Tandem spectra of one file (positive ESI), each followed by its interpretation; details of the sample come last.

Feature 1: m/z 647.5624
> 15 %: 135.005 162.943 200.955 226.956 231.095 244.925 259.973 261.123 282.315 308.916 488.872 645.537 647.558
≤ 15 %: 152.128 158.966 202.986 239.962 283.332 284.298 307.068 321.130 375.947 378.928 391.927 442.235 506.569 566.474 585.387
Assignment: Likely inorganic or metal-containing ion. It comes off at 705 s.

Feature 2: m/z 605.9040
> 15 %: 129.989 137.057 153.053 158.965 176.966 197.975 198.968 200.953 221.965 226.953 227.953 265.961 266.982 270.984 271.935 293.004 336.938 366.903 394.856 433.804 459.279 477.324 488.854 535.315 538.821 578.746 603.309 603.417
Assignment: Likely inorganic or metal-containing ion. It comes off at 703 s.

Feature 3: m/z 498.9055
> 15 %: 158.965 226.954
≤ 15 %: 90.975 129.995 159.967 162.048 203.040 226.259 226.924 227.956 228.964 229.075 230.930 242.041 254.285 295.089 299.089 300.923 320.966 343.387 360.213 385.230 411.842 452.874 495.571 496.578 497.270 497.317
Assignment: Likely inorganic or metal-containing ion. A better scan would help confirm this. It comes off at 691 s.

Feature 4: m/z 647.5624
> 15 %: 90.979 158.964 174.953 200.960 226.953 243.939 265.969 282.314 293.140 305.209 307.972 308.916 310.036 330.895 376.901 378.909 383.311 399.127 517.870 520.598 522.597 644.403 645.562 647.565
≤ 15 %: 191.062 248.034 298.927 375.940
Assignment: Likely inorganic or metal-containing ion. It comes off at 707 s.

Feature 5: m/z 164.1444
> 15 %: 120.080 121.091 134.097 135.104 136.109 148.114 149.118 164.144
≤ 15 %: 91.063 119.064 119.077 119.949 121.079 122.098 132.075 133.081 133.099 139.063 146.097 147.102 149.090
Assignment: Ion formula C11H18N+; adduct and structure open. A better scan would help confirm this. It comes off at 685 s.

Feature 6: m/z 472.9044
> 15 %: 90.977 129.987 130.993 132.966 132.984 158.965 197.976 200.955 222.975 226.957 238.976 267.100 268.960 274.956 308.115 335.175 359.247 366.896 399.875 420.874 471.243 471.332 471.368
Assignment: Likely inorganic or metal-containing ion. It comes off at 696 s.

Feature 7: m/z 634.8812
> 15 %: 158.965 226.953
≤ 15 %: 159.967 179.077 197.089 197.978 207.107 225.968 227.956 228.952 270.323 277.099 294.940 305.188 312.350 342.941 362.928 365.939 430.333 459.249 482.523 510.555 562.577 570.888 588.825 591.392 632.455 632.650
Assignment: Likely inorganic or metal-containing ion. It comes off at 699 s.

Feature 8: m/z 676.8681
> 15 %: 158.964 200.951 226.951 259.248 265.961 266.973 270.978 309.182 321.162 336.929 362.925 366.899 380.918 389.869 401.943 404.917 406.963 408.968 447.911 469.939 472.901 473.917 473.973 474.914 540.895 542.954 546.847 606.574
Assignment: Likely inorganic or metal-containing ion. It comes off at 684 s.

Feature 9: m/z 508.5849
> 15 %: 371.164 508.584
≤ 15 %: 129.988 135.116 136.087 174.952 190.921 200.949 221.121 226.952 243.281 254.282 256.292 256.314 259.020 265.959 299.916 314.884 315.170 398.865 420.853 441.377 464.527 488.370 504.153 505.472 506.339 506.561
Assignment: No formula scored well. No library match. It comes off at 693 s.

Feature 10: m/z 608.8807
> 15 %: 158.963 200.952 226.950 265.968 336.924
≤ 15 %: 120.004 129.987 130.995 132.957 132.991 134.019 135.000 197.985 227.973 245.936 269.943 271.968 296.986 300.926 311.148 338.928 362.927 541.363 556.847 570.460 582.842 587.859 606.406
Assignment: Likely inorganic or metal-containing ion. It comes off at 704 s.

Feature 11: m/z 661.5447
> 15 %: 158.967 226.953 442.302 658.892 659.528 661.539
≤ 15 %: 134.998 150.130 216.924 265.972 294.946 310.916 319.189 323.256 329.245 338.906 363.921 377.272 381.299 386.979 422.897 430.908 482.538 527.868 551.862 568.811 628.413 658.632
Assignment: Likely inorganic or metal-containing ion. It comes off at 685 s.

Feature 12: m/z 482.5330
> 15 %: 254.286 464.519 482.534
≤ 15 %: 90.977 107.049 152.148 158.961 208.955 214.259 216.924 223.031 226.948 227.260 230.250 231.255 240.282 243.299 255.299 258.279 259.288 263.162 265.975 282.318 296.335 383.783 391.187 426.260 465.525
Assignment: Formula candidates: C32H68NO+ 0.80. The first would be C32H67NO as [M+H]+. Assuming C32H68NO+: fragments: 464.519 C32H66N+, 282.318 C19H40N+, 258.279 C16H36NO+, 254.286 C17H36N+, 230.250 C14H32NO+. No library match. It comes off at 697 s.

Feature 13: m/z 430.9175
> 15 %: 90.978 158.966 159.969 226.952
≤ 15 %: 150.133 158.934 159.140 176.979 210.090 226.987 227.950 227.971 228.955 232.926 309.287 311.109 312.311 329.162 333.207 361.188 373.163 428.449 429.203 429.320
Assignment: Likely inorganic or metal-containing ion. A better scan would help confirm this. It comes off at 695 s.

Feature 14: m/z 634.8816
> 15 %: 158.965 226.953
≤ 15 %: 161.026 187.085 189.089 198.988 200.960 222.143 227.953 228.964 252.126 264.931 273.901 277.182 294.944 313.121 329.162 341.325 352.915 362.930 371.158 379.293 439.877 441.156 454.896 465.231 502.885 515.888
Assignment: Likely inorganic or metal-containing ion. It comes off at 698 s.

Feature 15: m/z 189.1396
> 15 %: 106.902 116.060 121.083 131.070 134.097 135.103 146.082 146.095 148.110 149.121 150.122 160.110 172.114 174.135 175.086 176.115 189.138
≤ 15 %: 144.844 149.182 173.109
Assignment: Neutral losses: NH3 to 172.114. No formula scored well. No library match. It comes off at 683 s.

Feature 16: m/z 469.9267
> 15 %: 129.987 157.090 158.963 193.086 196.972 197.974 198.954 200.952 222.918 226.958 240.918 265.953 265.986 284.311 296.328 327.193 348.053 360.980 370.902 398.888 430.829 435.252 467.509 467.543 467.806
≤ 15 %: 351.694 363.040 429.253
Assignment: Likely inorganic or metal-containing ion. It comes off at 705 s.

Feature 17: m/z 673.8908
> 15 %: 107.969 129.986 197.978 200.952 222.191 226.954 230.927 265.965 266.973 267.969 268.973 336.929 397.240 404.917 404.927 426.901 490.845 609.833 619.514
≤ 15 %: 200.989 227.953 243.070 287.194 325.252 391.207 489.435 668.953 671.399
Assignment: Likely inorganic or metal-containing ion. It comes off at 701 s.

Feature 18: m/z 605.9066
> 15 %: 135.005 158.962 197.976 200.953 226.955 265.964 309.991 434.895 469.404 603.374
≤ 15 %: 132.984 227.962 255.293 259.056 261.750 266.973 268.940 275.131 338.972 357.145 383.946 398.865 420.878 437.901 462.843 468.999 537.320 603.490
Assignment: Likely inorganic or metal-containing ion. It comes off at 690 s.

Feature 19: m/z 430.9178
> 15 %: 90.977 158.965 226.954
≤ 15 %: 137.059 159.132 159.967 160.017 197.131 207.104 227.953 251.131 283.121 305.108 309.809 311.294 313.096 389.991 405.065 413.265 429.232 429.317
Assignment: Likely inorganic or metal-containing ion. It comes off at 692 s.

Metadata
Organism: Homo sapiens
MS platform: maXis
Preparation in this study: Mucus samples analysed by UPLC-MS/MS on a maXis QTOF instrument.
Material: lung mucus (sputum)
Data set: CF sinusitis samples
